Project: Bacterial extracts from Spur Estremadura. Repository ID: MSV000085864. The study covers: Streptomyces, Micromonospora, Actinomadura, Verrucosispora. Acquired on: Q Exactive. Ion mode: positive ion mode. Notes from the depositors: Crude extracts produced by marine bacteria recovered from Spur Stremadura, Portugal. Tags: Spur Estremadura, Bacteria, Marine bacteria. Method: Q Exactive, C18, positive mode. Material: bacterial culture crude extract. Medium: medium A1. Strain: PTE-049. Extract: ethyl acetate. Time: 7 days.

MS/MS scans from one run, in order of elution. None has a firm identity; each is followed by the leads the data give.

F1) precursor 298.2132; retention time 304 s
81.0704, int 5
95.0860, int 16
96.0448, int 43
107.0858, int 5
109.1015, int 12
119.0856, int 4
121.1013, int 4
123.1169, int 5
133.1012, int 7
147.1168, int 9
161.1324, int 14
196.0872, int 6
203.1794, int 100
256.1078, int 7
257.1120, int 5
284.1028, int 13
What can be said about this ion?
By mass alone: 161.1324 C12H17+, 147.1168 C11H15+, 133.1012 C10H13+, 109.1015 C8H13+, 107.0858 C8H11+, 96.0448 C5H6NO+, 95.0860 C7H11+, 81.0704 C6H9+. Formula: undetermined. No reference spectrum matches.

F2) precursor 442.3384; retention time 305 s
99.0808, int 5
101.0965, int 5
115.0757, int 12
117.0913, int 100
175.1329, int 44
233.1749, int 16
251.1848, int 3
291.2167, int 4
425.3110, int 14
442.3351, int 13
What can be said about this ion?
Likely PPG (7), CC(O)COC(C)COC(C)COC(C)COC(C)COC(C)COC(C)CO (C21H44O8, [M+NH4]+).
Assigned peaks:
- 99.0808: C6H11O+
- 101.0965: C6H13O+
- 115.0757: C6H11O2+
- 117.0913: C6H13O2+
- 175.1329: C9H19O3+
- 233.1749: C12H25O4+
- 425.3110: C21H45O8+ (NH3 lost)
- 442.3351: C21H48NO8+ precursor
Candidates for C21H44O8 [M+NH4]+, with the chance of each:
- 0.76 PPG (7), CC(O)COC(C)COC(C)COC(C)COC(C)COC(C)COC(C)CO
- 0.04 CC(O)COCC(C)OCC(C)OCC(C)OCC(C)OCC(C)OCC(C)O
- 0.20 none of these

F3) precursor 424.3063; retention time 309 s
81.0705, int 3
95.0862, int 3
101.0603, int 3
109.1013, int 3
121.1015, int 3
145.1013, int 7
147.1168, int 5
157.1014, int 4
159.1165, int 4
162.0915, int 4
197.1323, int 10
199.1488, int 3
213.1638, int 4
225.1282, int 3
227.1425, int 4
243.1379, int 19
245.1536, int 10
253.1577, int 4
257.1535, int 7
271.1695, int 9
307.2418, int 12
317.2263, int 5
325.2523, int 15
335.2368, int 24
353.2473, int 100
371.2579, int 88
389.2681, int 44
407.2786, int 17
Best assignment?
[M+NH4]+ of C24H38O5; probably 3-alpha-7-beta-12-keto, CC(CCC(=O)O)C1CCC2C3C(O)CC4CC(O)CCC4(C)C3CC(=O)C12C or a near isomer. Class: Steroids and steroid derivatives.
Assigned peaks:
- 145.1013: C11H13+
- 147.1168: C11H15+
- 157.1014: C12H13+
- 159.1165: C12H15+
- 197.1323: C15H17+
- 213.1638: C16H21+
- 227.1425: C16H19O+
- 307.2418: C23H31+
- 325.2523: C23H33O+ (CH9NO4 lost)
- 335.2368: C24H31O+ (H11NO4 lost)
- 353.2473: C24H33O2+ (H9NO3 lost)
- 371.2579: C24H35O3+ (2 H2O + NH3 lost)
- 389.2681: C24H37O4+ (H2O + NH3 lost)
- 407.2786: C24H39O5+ (NH3 lost)
Candidates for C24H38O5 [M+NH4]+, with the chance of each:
- 0.45 3-alpha-7-beta-12-keto, CC(CCC(=O)O)C1CCC2C3C(O)CC4CC(O)CCC4(C)C3CC(=O)C12C
- 0.05 CC(CCC(=O)O)C1CCC2C3C(=O)C(O)C4CC(O)CCC4(C)C3CCC12C
- 0.04 3alpha,12beta-Dihydroxy-11-oxo-5beta-cholan-24-oic Acid, CC(CCC(=O)O)C1CCC2C3CCC4CC(O)CCC4(C)C3C(=O)C(O)C12C
- 0.03 CC(CCC(=O)O)C1CCC2C3OC(=O)CC4CC(O)CCC4(C)C3CCC12C
- 0.03 CC(CCC(=O)O)C1CC(=O)C2C3CCC4CC(O)CCC4(C)C3CC(O)C12C
- 0.40 none of these

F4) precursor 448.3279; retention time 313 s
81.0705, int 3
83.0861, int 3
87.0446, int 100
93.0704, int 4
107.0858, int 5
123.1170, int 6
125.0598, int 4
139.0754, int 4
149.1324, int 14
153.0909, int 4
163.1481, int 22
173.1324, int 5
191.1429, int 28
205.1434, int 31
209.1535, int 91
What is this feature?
Ion formula probably C23H46NO7+.
Assigned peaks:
- 87.0446: C4H7O2+
- 107.0858: C8H11+
- 123.1170: C9H15+
- 149.1324: C11H17+
- 163.1481: C12H19+
- 173.1324: C13H17+
- 191.1429: C13H19O+
- 205.1434: C10H21O4+
- 209.1535: C13H21O2+

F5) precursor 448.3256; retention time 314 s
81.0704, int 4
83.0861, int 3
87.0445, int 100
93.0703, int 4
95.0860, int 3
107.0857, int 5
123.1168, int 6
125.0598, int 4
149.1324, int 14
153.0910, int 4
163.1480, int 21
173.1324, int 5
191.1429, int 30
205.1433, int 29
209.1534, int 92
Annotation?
Ion formula probably C23H46NO7+.
Assigned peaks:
- 87.0445: C4H7O2+
- 107.0857: C8H11+
- 123.1168: C9H15+
- 125.0598: C7H9O2+
- 149.1324: C11H17+
- 163.1480: C12H19+
- 173.1324: C13H17+
- 191.1429: C13H19O+
- 205.1433: C10H21O4+
- 209.1534: C13H21O2+

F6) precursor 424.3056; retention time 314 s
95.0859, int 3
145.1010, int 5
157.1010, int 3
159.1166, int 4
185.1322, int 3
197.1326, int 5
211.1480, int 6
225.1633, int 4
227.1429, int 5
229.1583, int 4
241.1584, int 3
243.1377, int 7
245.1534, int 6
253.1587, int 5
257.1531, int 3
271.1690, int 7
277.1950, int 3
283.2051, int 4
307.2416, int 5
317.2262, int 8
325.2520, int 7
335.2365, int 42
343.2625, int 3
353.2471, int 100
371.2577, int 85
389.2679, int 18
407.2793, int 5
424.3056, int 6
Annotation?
[M+NH4]+ of C24H38O5; probably CC(CCC(=O)O)C1CCC2C3C(=O)C(O)C4CC(O)CCC4(C)C3CCC12C or a near isomer. Class: Steroids and steroid derivatives.
Assigned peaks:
- 145.1010: C11H13+
- 197.1326: C15H17+
- 211.1480: C16H19+
- 227.1429: C16H19O+
- 307.2416: C23H31+
- 325.2520: C23H33O+ (CH9NO4 lost)
- 335.2365: C24H31O+ (H11NO4 lost)
- 353.2471: C24H33O2+ (H9NO3 lost)
- 371.2577: C24H35O3+ (2 H2O + NH3 lost)
- 389.2679: C24H37O4+ (H2O + NH3 lost)
- 407.2793: C24H39O5+ (NH3 lost)
- 424.3056: C24H42NO5+ precursor
Candidates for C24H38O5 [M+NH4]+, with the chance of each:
- 0.14 CC(CCC(=O)O)C1CCC2C3C(=O)C(O)C4CC(O)CCC4(C)C3CCC12C
- 0.86 none of these

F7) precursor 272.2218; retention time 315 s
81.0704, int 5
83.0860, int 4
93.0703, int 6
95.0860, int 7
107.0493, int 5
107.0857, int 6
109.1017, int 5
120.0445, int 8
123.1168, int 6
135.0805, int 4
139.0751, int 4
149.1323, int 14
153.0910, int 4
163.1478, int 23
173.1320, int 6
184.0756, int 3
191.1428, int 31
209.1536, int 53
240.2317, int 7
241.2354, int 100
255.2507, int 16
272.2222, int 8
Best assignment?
Ion C15H30NO3+, likely [M+NH4]+ of C15H26O3; structure open.
Assigned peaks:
- 81.0704: C6H9+
- 83.0860: C6H11+
- 93.0703: C7H9+
- 95.0860: C7H11+
- 107.0493: C7H7O+
- 107.0857: C8H11+
- 109.1017: C8H13+
- 123.1168: C9H15+
- 149.1323: C11H17+
- 163.1478: C12H19+
- 173.1320: C13H17+ (C2H13NO3 lost)
- 191.1428: C13H19O+ (C2H11NO2 lost)
- 209.1536: C13H21O2+ (C2H9NO lost)
- 272.2222: C15H30NO3+ precursor

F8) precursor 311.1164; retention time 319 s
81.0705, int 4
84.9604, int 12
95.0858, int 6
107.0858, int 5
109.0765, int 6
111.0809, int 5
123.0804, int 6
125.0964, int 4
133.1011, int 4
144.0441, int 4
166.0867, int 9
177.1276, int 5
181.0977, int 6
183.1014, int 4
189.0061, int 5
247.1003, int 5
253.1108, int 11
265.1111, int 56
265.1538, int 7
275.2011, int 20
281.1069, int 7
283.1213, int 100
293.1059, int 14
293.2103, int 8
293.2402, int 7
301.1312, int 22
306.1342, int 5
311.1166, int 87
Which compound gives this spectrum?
Precursor loses H2O to 293.1059, CO to 283.1213, CH2O2 to 265.1111. By mass alone: 166.0867 C9H12NO2+, 123.0804 C8H11O+, 109.0765 C6H9N2+, 95.0858 C7H11+. Candidate ion formulas, none certain: C13H19N4O3S+, score 0.26. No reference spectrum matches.

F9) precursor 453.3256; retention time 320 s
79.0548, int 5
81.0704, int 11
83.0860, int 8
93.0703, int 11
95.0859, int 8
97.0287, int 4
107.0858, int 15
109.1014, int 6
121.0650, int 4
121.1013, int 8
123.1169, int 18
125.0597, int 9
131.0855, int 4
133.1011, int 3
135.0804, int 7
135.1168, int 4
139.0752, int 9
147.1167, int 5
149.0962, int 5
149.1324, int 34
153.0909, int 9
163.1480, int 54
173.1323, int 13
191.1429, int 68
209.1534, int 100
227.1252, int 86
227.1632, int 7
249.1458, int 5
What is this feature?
By mass alone: 173.1323 C13H17+, 163.1480 C12H19+, 149.1324 C11H17+, 147.1167 C11H15+, 135.0804 C9H11O+, 125.0597 C7H9O2+, 123.1169 C9H15+, 121.1013 C9H13+, 109.1014 C8H13+, 107.0858 C8H11+, 95.0859 C7H11+, 93.0703 C7H9+, 83.0860 C6H11+, 81.0704 C6H9+. Formula: undetermined. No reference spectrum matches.

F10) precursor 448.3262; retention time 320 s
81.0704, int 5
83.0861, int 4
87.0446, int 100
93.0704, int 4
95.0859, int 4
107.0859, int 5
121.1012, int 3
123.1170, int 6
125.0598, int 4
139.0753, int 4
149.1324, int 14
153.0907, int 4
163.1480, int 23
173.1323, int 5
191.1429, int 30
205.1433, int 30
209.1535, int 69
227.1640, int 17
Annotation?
Ion formula probably C23H46NO7+.
Assigned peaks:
- 81.0704: C6H9+
- 87.0446: C4H7O2+
- 93.0704: C7H9+
- 107.0859: C8H11+
- 123.1170: C9H15+
- 125.0598: C7H9O2+
- 139.0753: C8H11O2+
- 149.1324: C11H17+
- 163.1480: C12H19+
- 173.1323: C13H17+
- 191.1429: C13H19O+
- 205.1433: C10H21O4+
- 209.1535: C13H21O2+
- 227.1640: C13H23O3+

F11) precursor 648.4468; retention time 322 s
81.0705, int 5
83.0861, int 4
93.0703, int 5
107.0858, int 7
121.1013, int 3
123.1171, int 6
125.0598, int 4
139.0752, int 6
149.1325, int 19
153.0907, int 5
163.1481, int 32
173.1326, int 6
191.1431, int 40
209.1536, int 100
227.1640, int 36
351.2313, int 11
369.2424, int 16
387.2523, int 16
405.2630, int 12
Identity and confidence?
Ion formula probably C37H62NO8+.
Assigned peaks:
- 81.0705: C6H9+
- 93.0703: C7H9+
- 107.0858: C8H11+
- 123.1171: C9H15+
- 125.0598: C7H9O2+
- 139.0752: C8H11O2+
- 149.1325: C11H17+
- 153.0907: C9H13O2+
- 163.1481: C12H19+
- 173.1326: C13H17+
- 191.1431: C13H19O+
- 209.1536: C13H21O2+
- 227.1640: C13H23O3+
- 351.2313: C24H31O2+
- 369.2424: C24H33O3+
- 387.2523: C24H35O4+
- 405.2630: C24H37O5+

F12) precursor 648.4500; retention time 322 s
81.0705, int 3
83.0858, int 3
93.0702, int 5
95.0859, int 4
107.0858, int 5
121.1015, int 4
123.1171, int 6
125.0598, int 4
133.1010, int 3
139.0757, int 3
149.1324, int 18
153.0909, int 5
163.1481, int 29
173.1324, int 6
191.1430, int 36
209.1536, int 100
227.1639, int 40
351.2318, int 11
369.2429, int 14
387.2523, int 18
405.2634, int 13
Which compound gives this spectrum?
Ion formula probably C37H62NO8+.
Assigned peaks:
- 93.0702: C7H9+
- 107.0858: C8H11+
- 123.1171: C9H15+
- 125.0598: C7H9O2+
- 149.1324: C11H17+
- 153.0909: C9H13O2+
- 163.1481: C12H19+
- 173.1324: C13H17+
- 191.1430: C13H19O+
- 209.1536: C13H21O2+
- 227.1639: C13H23O3+
- 351.2318: C24H31O2+
- 369.2429: C24H33O3+
- 387.2523: C24H35O4+
- 405.2634: C24H37O5+

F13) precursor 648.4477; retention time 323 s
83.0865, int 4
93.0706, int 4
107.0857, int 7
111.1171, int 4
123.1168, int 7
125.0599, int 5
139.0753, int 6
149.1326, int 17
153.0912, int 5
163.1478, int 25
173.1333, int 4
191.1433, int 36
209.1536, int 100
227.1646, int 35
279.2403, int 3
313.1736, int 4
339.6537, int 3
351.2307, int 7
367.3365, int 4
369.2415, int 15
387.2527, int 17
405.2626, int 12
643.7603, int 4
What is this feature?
Ion formula probably C37H62NO8+.
Assigned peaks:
- 83.0865: C6H11+
- 93.0706: C7H9+
- 107.0857: C8H11+
- 123.1168: C9H15+
- 125.0599: C7H9O2+
- 139.0753: C8H11O2+
- 149.1326: C11H17+
- 153.0912: C9H13O2+
- 163.1478: C12H19+
- 191.1433: C13H19O+
- 209.1536: C13H21O2+
- 227.1646: C13H23O3+
- 351.2307: C24H31O2+
- 367.3365: C27H43+
- 369.2415: C24H33O3+
- 387.2527: C24H35O4+
- 405.2626: C24H37O5+

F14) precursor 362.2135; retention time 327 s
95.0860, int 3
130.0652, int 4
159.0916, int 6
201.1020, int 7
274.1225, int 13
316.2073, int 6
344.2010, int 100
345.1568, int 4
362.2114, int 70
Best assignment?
Ion formula probably C24H28NO2+.
Assigned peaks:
- 274.1225: C19H16NO+ (C5H12O lost)
- 316.2073: C23H26N+ (CH2O2 lost)
- 344.2010: C24H26NO+ (H2O lost)
- 362.2114: C24H28NO2+ precursor

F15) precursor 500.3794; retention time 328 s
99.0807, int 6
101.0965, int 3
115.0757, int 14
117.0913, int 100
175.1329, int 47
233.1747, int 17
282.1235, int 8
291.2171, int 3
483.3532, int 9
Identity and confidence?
Likely PPG (8), CC(O)COC(C)COC(C)COC(C)COC(C)COC(C)COC(C)COC(C)CO (C24H50O9, [M+NH4]+).
Assigned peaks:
- 99.0807: C6H11O+
- 115.0757: C6H11O2+
- 117.0913: C6H13O2+
- 175.1329: C9H19O3+
- 233.1747: C12H25O4+
- 483.3532: C24H51O9+ (NH3 lost)
Candidates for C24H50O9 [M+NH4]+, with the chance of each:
- 0.77 PPG (8), CC(O)COC(C)COC(C)COC(C)COC(C)COC(C)COC(C)COC(C)CO
- 0.05 OCCCOCCCOCCCOCCCOCCCOCCCOCCCOCCCO
- 0.04 CC(O)COC(C)COC(C)COC(C)COCC(C)OCC(C)OCC(C)OCC(C)O
- 0.14 none of these
